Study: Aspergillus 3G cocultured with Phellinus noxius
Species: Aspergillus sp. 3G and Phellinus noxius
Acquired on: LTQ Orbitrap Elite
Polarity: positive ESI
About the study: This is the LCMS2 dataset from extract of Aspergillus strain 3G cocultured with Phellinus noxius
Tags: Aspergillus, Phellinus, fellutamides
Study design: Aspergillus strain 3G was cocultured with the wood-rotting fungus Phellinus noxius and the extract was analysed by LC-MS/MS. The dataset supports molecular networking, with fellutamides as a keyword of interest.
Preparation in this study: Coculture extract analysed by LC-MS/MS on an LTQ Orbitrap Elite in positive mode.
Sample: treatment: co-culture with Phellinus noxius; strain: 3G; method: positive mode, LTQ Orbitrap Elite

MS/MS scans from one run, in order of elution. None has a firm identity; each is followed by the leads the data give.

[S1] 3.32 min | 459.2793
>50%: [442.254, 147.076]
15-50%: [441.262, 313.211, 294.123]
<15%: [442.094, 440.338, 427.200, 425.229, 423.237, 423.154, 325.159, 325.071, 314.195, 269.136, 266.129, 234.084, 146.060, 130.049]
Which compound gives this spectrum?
Losses from the precursor: NH3 to 442.254. Tentative formulas, best first: C21H39N4O7+ 0.77. Under C21H39N4O7+: main product ions: 442.254 C21H36N3O7+, 313.211 C16H29N2O4+, 147.076 C5H11N2O3+, 146.060 C9H8NO+. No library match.

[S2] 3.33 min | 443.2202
>50%: [413.212 [C15H30N6NaO6+ (CH2O lost)], 381.186 [C14H26N6NaO5+ (C2H6O2 lost)]]
15-50%: [383.201 [C14H28N6NaO5+ (C2H4O2 lost)]]
<15%: [351.175 [C13H24N6NaO4+ (C3H8O3 lost)], 294.117 [C10H17N5NaO4+]]
Best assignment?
Best ion formula, uncertain: C16H32N6NaO7+.

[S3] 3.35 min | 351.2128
>50%: [333.203 [C18H30NaO4+ (H2O lost)], 223.094 [C10H16NaO4+]]
15-50%: [169.083 [C7H14NaO3+]]
<15%: [334.207, 315.192, 307.188 [C16H28NaO4+ (C2H4O lost)], 293.171, 292.227, 279.157, 225.109 [C10H18NaO4+], 221.114 [C11H18NaO3+], 205.120 [C11H18NaO2+], 195.099 [C9H16NaO3+]]
Annotation?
Best ion formula, uncertain: C18H32NaO5+.

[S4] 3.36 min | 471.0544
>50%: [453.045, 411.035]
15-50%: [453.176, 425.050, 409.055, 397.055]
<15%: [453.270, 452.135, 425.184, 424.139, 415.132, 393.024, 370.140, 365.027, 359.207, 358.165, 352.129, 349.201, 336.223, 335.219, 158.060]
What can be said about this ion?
Losses from the precursor: H2O to 453.045, CH2O2 to 425.050, C2H4O2 to 411.035, C2H2O3 to 397.055. Tentative formulas, best first: C22H15O12+ 0.75. Under C22H15O12+: assigned ions: 453.045 C22H13O11+, 425.050 C21H13O10+, 411.035 C20H11O10+, 409.055 C21H13O9+, 397.055 C20H13O9+. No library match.

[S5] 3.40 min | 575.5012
>50%: [319.263 [C21H35O2+], 263.237 [C18H31O+], 239.237 [C16H31O+]]
15-50%: [557.305, 501.466 [C34H61O2+ (C3H6O2 lost)], 313.273 [C19H37O3+], 245.226 [C18H29+]]
<15%: [543.299, 517.276, 462.182, 461.251, 459.231, 443.239, 335.257 [C21H35O3+], 301.253 [C21H33O+], 277.216 [C18H29O2+], 263.201, 249.185 [C16H25O2+], 221.226 [C16H29+], 189.164 [C14H21+], 177.166, 175.148 [C13H19+]]
Best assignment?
Best ion formula, uncertain: C37H67O4+.

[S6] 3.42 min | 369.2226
>50%: [251.125 [C12H20NaO4+], 209.114 [C10H18NaO3+]]
15-50%: [351.214 [C18H32NaO5+ (H2O lost)], 293.208 [C16H30NaO3+ (C2H4O3 lost)], 207.099 [C10H16NaO3+], 195.099 [C9H16NaO3+]]
<15%: [350.201, 335.219, 334.210, 333.201, 309.160, 308.155, 301.033, 281.135 [C13H22NaO5+ (C5H12O lost)], 277.141, 275.198 [C16H28NaO2+ (C2H6O4 lost)], 251.159, 240.128, 239.125 [C11H20NaO4+], 221.114 [C11H18NaO3+], 208.107, 193.119 [C10H18NaO2+]]
Identity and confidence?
A weak lead: FA 18:1;O4, C18H34O6, [M+Na]+.

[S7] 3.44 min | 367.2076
>50%: [332.196, 307.151 [C15H24NaO5+ (C3H8O lost)]]
15-50%: [349.199 [C18H30NaO5+ (H2O lost)]]
<15%: [331.188, 275.201 [C18H27O2+ (H5NaO4 lost)], 239.125]
Annotation?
Best ion formula, uncertain: C18H32NaO6+.

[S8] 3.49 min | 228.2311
>50%: [88.075 [C4H10NO+]]
15-50%: [228.231 [precursor], 102.091 [C5H12NO+]]
<15%: [219.083, 210.004, 184.205, 85.100, 70.065 [C4H8N+]]
Annotation?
Likely formula C14H29NO ([M+H]+, ion C14H30NO+).
Ranked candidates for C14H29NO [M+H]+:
Tetradecanamide, CCCCCCCCCCCCCC(N)=O (19%)
other (81%)

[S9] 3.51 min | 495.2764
>50%: [339.128 [C12H20N4NaO6+]]
15-50%: [478.252 [C22H37N3NaO7+ (NH3 lost)], 335.194 [C16H28N2NaO4+], 280.090 [C10H15N3NaO5+]]
<15%: [477.268 [C22H38N4NaO6+ (H2O lost)], 322.100 [C12H17N3NaO6+], 321.117 [C12H18N4NaO5+], 307.199 [C15H28N2NaO3+], 297.117 [C10H18N4NaO5+], 263.064 [C10H12N2NaO5+], 183.074 [C6H12N2NaO3+], 179.043 [C6H8N2NaO3+]]
What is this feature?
Best ion formula, uncertain: C22H40N4NaO7+.

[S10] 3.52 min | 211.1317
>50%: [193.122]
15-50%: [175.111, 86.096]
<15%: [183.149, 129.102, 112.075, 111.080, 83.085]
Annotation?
Losses from the precursor: H2O to 193.122, 2 H2O to 175.111. Small ions: 86.096 C5H12N+, 83.085 C6H11+. Often a marker: 86.096 (leucine or isoleucine immonium); isomers are possible. No formula scored well. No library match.

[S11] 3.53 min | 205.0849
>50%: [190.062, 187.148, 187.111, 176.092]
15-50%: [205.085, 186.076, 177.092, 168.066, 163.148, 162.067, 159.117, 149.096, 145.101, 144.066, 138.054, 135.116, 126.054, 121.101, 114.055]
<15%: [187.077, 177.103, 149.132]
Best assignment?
Ion formula C12H13O3+; adduct and structure open. Much of the strong signal is not assigned to this ion.

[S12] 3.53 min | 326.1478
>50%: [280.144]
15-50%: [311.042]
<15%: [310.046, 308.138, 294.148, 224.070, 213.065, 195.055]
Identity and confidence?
Losses from the precursor: CH2O2 to 280.144. Tentative formulas, best first: C18H20N3O3+ 0.83. If right, neutral C18H19N3O3, [M+H]+. Under C18H20N3O3+: fragments: 280.144 C17H18N3O+, 213.065 C12H9N2O2+, 195.055 C12H7N2O+. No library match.

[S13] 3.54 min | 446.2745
>50%: [428.265 [C23H34N5O3+ (H2O lost)], 136.061 [C5H6N5+]]
15-50%: [346.186 [C17H24N5O3+], 332.171 [C16H22N5O3+], 293.210 [C18H29O3+]]
<15%: [427.244, 403.229, 362.181 [C17H24N5O4+ (C6H12 lost)], 290.161 [C14H20N5O2+], 275.200 [C18H27O2+], 274.166 [C14H20N5O+], 193.122 [C12H17O2+], 151.111]
What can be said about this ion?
Best ion formula, uncertain: C23H36N5O4+.

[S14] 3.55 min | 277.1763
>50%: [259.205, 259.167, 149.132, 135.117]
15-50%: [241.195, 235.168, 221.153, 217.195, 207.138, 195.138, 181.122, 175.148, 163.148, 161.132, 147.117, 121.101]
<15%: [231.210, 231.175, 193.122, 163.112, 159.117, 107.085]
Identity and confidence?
Losses from the precursor: H2O to 259.167. Small ions: 163.148 C12H19+, 149.132 C11H17+, 135.117 C10H15+, 121.101 C9H13+, 107.085 C8H11+. No formula scored well. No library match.

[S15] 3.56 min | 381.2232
>50%: [349.198 [C18H30NaO5+ (CH4O lost)], 337.109, 211.094 [C9H16NaO4+]]
15-50%: [363.215 [C19H32NaO5+ (H2O lost)], 363.118, 335.219 [C18H32NaO4+ (CH2O2 lost)], 193.083 [C9H14NaO3+]]
<15%: [363.302, 363.177, 351.249, 347.181, 337.192, 331.185, 327.124, 321.166 [C16H26NaO5+ (C3H8O lost)], 321.129, 309.115, 307.147, 269.190, 267.120 [C12H20NaO5+], 267.078, 195.099 [C9H16NaO3+]]
What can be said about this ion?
Best ion formula, uncertain: C19H34NaO6+.

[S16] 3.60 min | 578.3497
>50%: [561.326 [C27H46N4NaO7+ (NH3 lost)], 560.342 [C27H47N5NaO6+ (H2O lost)], 435.258 [C20H36N4NaO5+], 422.201 [C17H29N5NaO6+]]
15-50%: [463.253 [C21H36N4NaO6+], 404.190 [C17H27N5NaO5+], 363.164 [C15H24N4NaO5+], 335.194 [C16H28N2NaO4+], 266.148 [C11H21N3NaO3+]]
<15%: [578.353 [precursor], 543.315, 542.331, 405.174 [C17H26N4NaO6+], 380.190 [C15H27N5NaO5+], 378.134, 352.221 [C16H31N3NaO4+], 346.137 [C15H21N3NaO5+], 345.153 [C15H22N4NaO4+], 307.199 [C15H28N2NaO3+], 307.101 [C11H16N4NaO5+], 279.106 [C10H16N4NaO4+], 248.137 [C11H19N3NaO2+]]
Which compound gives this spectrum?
[M+Na]+ of C27H49N5O7; a weak lead is CCCCCCCCCC(O)CC(=O)NC(CC(N)=O)C(=O)NC(CCC(N)=O)C(=O)NC(C=O)CC(C)C or something close to it.
Ranked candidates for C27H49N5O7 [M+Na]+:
CCCCCCCCCC(O)CC(=O)NC(CC(N)=O)C(=O)NC(CCC(N)=O)C(=O)NC(C=O)CC(C)C (41%)
other (59%)

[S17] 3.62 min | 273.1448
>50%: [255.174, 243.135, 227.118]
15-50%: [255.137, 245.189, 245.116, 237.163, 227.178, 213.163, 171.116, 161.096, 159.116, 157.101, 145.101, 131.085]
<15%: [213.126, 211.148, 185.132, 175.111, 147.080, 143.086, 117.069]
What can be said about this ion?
Best ion formula, uncertain: C15H22NaO3+.

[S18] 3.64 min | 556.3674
>50%: [539.344 [C27H47N4O7+ (NH3 lost)], 538.360 [C27H48N5O6+ (H2O lost)], 522.317, 441.271 [C21H37N4O6+], 244.166 [C11H22N3O3+], 226.155 [C11H20N3O2+]]
15-50%: [313.212 [C16H29N2O4+], 227.139 [C11H19N2O3+], 209.128 [C11H17N2O2+]]
<15%: [539.275, 539.241, 524.196, 523.193, 521.334, 424.244 [C21H34N3O6+], 423.259 [C21H35N4O5+], 325.070, 324.155 [C15H22N3O5+], 232.097 [C13H14NO3+], 181.134 [C10H17N2O+]]
Which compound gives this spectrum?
[M+H]+ of C27H49N5O7; a weak lead is CCCCCCCCCC(O)CC(=O)NC(CC(N)=O)C(=O)NC(CCC(N)=O)C(=O)NC(C=O)CC(C)C or something close to it. Likely class: Carboxylic acids and derivatives.
Ranked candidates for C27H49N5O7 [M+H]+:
CCCCCCCCCC(O)CC(=O)NC(CC(N)=O)C(=O)NC(CCC(N)=O)C(=O)NC(C=O)CC(C)C (40%)
CC(C)CC(C=O)NC(=O)C(CCC(N)=O)NC(=O)C(CC(N)=O)NC(=O)CCCCCCCCCCCO (10%)
CCCCCCCCCCC(O)C(=O)NC(CC(N)=O)C(=O)NC(CCC(N)=O)C(=O)NC(C=O)CC(C)C (5%)
other (45%)

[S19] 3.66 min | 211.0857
>50%: [193.076 [C13H9N2+ (H2O lost)], 169.076 [C11H9N2+ (C2H2O lost)]]
15-50%: [193.122]
<15%: [211.087 [precursor], 194.079, 185.071 [C11H9N2O+ (C2H2 lost)], 183.148, 170.079, 167.061, 86.096]
Best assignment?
Likely 1-acetyl beta carboline, CC(=O)c1nccc2c1[nH]c1ccccc12 (C13H10N2O, [M+H]+).
Ranked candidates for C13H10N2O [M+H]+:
1-acetyl beta carboline, CC(=O)c1nccc2c1[nH]c1ccccc12 (72%)
1-(9H-pyrido[3,4-b]indol-4-yl)ethanone, CC(=O)c1cncc2[nH]c3ccccc3c12 (5%)
other (23%)

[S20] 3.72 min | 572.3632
>50%: [555.338 [C27H47N4O8+ (NH3 lost)], 554.355 [C27H48N5O7+ (H2O lost)], 538.312, 441.270 [C21H37N4O6+], 260.160 [C11H22N3O4+], 242.150 [C11H20N3O3+]]
15-50%: [520.301, 313.212 [C16H29N2O4+], 243.134 [C11H19N2O4+]]
<15%: [537.328 [C27H45N4O7+ (H2O + NH3 lost)], 492.305 [C26H42N3O6+ (CH8N2O2 lost)], 424.244 [C21H34N3O6+], 423.259 [C21H35N4O5+], 197.128 [C10H17N2O2+], 196.144 [C10H18N3O+]]
What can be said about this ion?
[M+H]+ of C27H49N5O8; a weak lead is Fellutamide A, CCCCCCCCCC(O)CC(=O)NC(CC(N)=O)C(=O)NC(C(=O)NC(C=O)CC(C)C)C(O)CC(N)=O or something close to it.
Ranked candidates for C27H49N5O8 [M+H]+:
Fellutamide A, CCCCCCCCCC(O)CC(=O)NC(CC(N)=O)C(=O)NC(C(=O)NC(C=O)CC(C)C)C(O)CC(N)=O (21%)
CCCCCCCCCC(O)CC(=O)NC(CC(N)=O)C(=O)NC(CCC(N)=O)C(=O)NC(CC(C)C)C(=O)O (13%)
other (66%)

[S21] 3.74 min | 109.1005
>50%: [67.054 [C5H7+ (C3H6 lost)]]
15-50%: [88.509, 81.070 [C6H9+ (C2H4 lost)]]
<15%: [97.514, 54.564]
Best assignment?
Ion formula C8H13+; adduct and structure open.

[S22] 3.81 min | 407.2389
>50%: [295.152 [C14H24NaO5+], 281.136 [C13H22NaO5+]]
15-50%: [389.231, 333.204 [C18H30NaO4+ (C3H6O2 lost)]]
<15%: [407.240 [precursor], 389.283, 347.183 [C18H28NaO5+ (C3H8O lost)], 331.188, 317.209, 305.172, 294.168, 294.138, 293.136 [C14H22NaO5+], 293.100, 283.151, 269.136 [C12H22NaO5+], 261.194, 212.118]
Annotation?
Best ion formula, uncertain: C21H36NaO6+.
